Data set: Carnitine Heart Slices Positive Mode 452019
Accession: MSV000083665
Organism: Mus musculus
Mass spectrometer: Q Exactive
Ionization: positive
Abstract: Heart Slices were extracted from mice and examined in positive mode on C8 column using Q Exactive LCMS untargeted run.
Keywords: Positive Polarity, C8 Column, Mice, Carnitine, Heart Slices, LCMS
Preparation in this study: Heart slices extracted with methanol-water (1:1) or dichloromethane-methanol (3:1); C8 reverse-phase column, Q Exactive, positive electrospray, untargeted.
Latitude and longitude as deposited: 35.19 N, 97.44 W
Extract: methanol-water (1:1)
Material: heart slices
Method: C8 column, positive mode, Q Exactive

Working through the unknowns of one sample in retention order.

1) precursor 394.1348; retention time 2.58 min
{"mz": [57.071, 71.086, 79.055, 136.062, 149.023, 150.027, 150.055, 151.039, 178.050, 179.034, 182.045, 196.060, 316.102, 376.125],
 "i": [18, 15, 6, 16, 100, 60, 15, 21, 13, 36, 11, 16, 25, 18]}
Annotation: Likely formula C15H23NO11 ([M+H]+, ion C15H24NO11+). Confidence 0.76.
Structure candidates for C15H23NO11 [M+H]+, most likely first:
CC(=O)NC1C(O)CC(O)(C(=O)O)OC1C(OC(C)=O)C(O)COC(C)=O (0.19)
CC(=O)NC(C(O)CC(=O)C(=O)O)C(O)C(OC(C)=O)C(O)COC(C)=O (0.05)
CC(=O)NC1C(O)CC(O)(C(=O)O)OC1C(O)C(COC(C)=O)OC(C)=O (0.04)
none of these (0.72)
Fragment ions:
m/z 376.125 C15H22NO10+ (loss of H2O)
m/z 196.060 C9H10NO4+
m/z 182.045 C8H8NO4+
m/z 179.034 C9H7O4+
m/z 178.050 C9H8NO3+
m/z 151.039 C8H7O3+
m/z 150.055 C8H8NO2+
m/z 149.023 C8H5O3+
m/z 136.062 C4H10NO4+
m/z 79.055 C6H7+
m/z 71.086 C5H11+
m/z 57.071 C4H9+

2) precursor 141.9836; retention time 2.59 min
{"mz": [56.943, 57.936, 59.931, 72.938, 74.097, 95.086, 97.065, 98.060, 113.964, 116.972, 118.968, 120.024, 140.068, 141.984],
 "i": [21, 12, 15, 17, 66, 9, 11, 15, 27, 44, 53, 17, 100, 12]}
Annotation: Reads as inorganic or metal-containing ion. A better scan would help confirm this. Confidence 0.78.

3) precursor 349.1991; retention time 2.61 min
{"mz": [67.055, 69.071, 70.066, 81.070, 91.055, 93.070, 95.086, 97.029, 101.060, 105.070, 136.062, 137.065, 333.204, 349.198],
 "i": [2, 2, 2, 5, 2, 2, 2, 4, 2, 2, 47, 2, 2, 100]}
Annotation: Tentative composition C18H30NaO5+. A better scan would help confirm this.
